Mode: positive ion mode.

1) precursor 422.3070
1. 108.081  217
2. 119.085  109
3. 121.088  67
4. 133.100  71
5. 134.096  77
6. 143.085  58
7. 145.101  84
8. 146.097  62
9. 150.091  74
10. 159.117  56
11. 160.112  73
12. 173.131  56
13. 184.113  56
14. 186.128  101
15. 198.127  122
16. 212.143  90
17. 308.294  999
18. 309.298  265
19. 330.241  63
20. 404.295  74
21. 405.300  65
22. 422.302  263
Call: Ranked ion formulas (unconfirmed): C28H40NO2+ (92% of fragment height). The first would be C28H39NO2 as [M+H]+. Under C28H40NO2+: assigned ions: 404.295 C28H38NO+, 330.241 C21H32NO2+, 212.143 C15H18N+, 198.127 C14H16N+, 186.128 C13H16N+, 184.113 C13H14N+, 173.131 C13H17+, 160.112 C11H14N+, 159.117 C12H15+, 150.091 C9H12NO+, 146.097 C10H12N+, 145.101 C11H13+, 143.085 C11H11+, 134.096 C9H12N+, 133.100 C10H13+, 119.085 C9H11+, 108.081 C7H10N+. RT = 632 s

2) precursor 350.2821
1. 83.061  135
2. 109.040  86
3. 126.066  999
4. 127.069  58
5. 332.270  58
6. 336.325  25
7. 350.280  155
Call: C20H36N3O2+; most likely C20H35N3O2 as [M+H]+. No structure assigned. (p = 0.74). RT = 633 s.
Peaks: m/z 350.280 C20H36N3O2+ (precursor); m/z 332.270 C20H34N3O+; m/z 126.066 C5H8N3O+; m/z 109.040 C5H5N2O+; m/z 83.061 C4H7N2+
Possible structures for C20H35N3O2 [M+H]+ (probability): CCCCCCCCCCCCCCC(=O)Nc1ccn(C)c(=O)n1 (in silico) (0.14); something else (0.86)

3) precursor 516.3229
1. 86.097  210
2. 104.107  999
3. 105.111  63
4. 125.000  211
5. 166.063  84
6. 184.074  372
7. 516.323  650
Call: Fragments with one fitting formula: 104.107 C5H14NO+, 86.097 C5H12N+. RT = 640 s

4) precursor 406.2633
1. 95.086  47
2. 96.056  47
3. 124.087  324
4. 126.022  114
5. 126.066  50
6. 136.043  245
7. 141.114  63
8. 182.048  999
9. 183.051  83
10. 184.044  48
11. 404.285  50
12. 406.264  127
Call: Ranked ion formulas (unconfirmed): C20H40NO5S+ (94% of fragment height). RT = 695 s

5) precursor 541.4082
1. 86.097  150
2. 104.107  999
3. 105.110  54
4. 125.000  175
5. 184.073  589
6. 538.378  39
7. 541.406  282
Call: C27H59NO7P+; most likely C27H58NO7P as [M+H]+. No structure assigned. The selected precursor is its M+1 isotope peak. (p = 0.90). RT = 697 s

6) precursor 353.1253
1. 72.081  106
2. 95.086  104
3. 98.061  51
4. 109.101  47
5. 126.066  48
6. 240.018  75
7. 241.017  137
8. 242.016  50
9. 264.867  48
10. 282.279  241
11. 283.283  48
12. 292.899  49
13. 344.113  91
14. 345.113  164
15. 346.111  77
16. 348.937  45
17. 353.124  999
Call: Fragments with one fitting formula: 109.101 C8H13+, 95.086 C7H11+, 72.081 C4H10N+. RT = 700 s

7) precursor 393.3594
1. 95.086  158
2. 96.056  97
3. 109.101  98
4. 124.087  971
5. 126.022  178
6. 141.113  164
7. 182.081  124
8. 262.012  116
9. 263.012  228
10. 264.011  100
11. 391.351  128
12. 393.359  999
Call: Fragments with one fitting formula: 109.101 C8H13+. Ranked ion formulas (unconfirmed): C23H45N4O+ (61% of fragment height). RT = 702 s

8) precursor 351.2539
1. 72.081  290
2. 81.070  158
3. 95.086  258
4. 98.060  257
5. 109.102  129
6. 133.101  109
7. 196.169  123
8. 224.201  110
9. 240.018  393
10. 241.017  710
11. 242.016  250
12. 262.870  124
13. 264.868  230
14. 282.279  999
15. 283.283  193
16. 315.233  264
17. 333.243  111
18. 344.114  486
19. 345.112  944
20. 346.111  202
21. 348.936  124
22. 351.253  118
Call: C21H35O4+; most likely C21H34O4 as [M+H]+. No structure assigned. Much of the strong signal is not assigned to this ion. RT = 707 s

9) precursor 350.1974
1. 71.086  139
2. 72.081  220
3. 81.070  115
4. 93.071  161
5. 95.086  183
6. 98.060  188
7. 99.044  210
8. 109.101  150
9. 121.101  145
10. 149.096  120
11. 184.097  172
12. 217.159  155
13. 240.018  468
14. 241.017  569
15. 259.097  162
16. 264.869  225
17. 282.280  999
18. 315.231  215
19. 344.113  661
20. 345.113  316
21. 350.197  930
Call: Fragments with one fitting formula: 95.086 C7H11+, 93.071 C7H9+, 81.070 C6H9+, 72.081 C4H10N+, 71.086 C5H11+. RT = 710 s

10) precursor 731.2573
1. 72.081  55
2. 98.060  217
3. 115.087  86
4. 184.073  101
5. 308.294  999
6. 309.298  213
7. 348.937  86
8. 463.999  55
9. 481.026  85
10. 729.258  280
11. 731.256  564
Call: Fragments with one fitting formula: 115.087 C5H11N2O+, 72.081 C4H10N+. RT = 726 s

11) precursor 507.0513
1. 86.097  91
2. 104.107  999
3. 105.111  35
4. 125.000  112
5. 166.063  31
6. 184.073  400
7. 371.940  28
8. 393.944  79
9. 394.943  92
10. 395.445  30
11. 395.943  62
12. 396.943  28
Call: Fragments with one fitting formula: 104.107 C5H14NO+, 86.097 C5H12N+. RT = 738 s

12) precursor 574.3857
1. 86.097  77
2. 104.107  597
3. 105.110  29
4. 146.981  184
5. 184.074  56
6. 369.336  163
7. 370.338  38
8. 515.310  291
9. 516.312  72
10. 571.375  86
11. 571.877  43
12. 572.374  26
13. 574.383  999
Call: Probably PC O-20:0, C28H58NO7P, as [M+Na]+. Another ion of the same compound would help confirm this. (p = 0.78). RT = 741 s.
Peaks: m/z 574.383 C28H58NNaO7P+ (precursor); m/z 515.310 C25H49NaO7P+; m/z 369.336 C23H45O3+; m/z 146.981 C2H5NaO4P+; m/z 104.107 C5H14NO+; m/z 86.097 C5H12N+

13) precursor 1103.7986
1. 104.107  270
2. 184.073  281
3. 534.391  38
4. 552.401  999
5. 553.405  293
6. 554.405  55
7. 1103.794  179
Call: Tentative composition C56H117N2O14P2+. Much of the strong signal is not assigned to this ion. RT = 742 s

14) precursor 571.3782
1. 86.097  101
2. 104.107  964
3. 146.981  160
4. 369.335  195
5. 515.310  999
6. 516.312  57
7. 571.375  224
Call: Fragments with one fitting formula: 104.107 C5H14NO+, 86.097 C5H12N+. RT = 742 s

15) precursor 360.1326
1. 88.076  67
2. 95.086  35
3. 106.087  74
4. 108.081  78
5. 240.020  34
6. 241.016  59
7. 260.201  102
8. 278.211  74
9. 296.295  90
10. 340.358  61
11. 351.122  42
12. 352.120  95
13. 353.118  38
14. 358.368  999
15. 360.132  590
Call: Fragments with one fitting formula: 108.081 C7H10N+, 106.087 C4H12NO2+, 88.076 C4H10NO+. RT = 751 s

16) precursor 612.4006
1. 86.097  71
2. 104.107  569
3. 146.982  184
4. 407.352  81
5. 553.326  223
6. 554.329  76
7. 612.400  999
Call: Tentative composition C31H60NNaO7P+. RT = 803 s.
Peaks: m/z 612.400 C31H60NNaO7P+ (precursor); m/z 553.326 C28H51NaO7P+; m/z 146.982 C2H5NaO4P+; m/z 104.107 C5H14NO+; m/z 86.097 C5H12N+

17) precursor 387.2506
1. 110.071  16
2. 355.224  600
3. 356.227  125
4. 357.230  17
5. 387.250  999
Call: Tentative composition C22H36NaO4+. (p = 0.69). RT = 811 s.
Peaks: m/z 387.250 C22H36NaO4+ (precursor); m/z 355.224 C21H32NaO3+

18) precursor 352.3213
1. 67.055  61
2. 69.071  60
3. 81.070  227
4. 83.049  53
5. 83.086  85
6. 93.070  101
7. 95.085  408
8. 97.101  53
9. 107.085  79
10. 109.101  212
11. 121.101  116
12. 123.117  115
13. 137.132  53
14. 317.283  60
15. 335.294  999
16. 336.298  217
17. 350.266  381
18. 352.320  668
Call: Tentatively the lipid FA 22:3 (C22H38O2, [M+NH4]+). (p = 0.51). RT = 812 s.
Peaks: m/z 352.320 C22H42NO2+ (precursor); m/z 335.294 C22H39O2+; m/z 317.283 C22H37O+; m/z 137.132 C10H17+; m/z 123.117 C9H15+; m/z 121.101 C9H13+; m/z 109.101 C8H13+; m/z 107.085 C8H11+; m/z 97.101 C7H13+; m/z 95.085 C7H11+; m/z 93.070 C7H9+; m/z 83.086 C6H11+; m/z 83.049 C5H7O+; m/z 81.070 C6H9+; m/z 69.071 C5H9+; m/z 67.055 C5H7+

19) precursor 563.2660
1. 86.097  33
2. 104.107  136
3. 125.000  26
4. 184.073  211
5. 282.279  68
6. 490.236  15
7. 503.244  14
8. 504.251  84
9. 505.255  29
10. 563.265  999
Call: Fragments with one fitting formula: 104.107 C5H14NO+, 86.097 C5H12N+. RT = 844 s

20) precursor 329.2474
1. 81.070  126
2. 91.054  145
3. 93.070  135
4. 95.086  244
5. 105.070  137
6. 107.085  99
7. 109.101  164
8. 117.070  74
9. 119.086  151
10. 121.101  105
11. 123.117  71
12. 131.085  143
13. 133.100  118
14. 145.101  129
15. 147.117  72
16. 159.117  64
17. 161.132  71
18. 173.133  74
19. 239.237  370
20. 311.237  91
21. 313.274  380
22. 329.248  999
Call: Composition C22H33O2+; not identified further. (p = 1.00). RT = 850 s.
Peaks: m/z 329.248 C22H33O2+ (precursor); m/z 311.237 C22H31O+; m/z 173.133 C13H17+; m/z 161.132 C12H17+; m/z 159.117 C12H15+; m/z 147.117 C11H15+; m/z 145.101 C11H13+; m/z 133.100 C10H13+; m/z 131.085 C10H11+; m/z 123.117 C9H15+; m/z 121.101 C9H13+; m/z 119.086 C9H11+; m/z 117.070 C9H9+; m/z 109.101 C8H13+; m/z 107.085 C8H11+; m/z 105.070 C8H9+; m/z 95.086 C7H11+; m/z 93.070 C7H9+; m/z 91.054 C7H7+; m/z 81.070 C6H9+

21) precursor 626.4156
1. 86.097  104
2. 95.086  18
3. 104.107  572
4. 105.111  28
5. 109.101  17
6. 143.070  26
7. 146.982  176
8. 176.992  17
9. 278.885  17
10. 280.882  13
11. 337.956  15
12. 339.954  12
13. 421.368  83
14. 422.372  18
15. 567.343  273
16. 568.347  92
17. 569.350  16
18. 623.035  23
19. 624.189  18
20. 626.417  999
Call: Probably LPC 24:2, C32H62NO7P, as [M+Na]+. (p = 0.88). RT = 854 s.
Peaks: m/z 626.417 C32H62NNaO7P+ (precursor); m/z 567.343 C29H53NaO7P+; m/z 146.982 C2H5NaO4P+; m/z 143.070 C7H11O3+; m/z 104.107 C5H14NO+; m/z 86.097 C5H12N+

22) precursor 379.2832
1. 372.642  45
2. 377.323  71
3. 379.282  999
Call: Tentative composition C23H39O4+. This scan alone may not settle the call. RT = 859 s

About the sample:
Organism or sample type: Verongula (sponge)
Preparation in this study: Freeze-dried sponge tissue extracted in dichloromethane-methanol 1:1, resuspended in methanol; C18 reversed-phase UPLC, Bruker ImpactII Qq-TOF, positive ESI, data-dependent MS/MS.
Sample metadata: extract: dichloromethane-methanol (1:1); method: C18 reversed phase, positive ESI, Bruker ImpactII Qq-TOF; material: frozen sponge tissue
Study: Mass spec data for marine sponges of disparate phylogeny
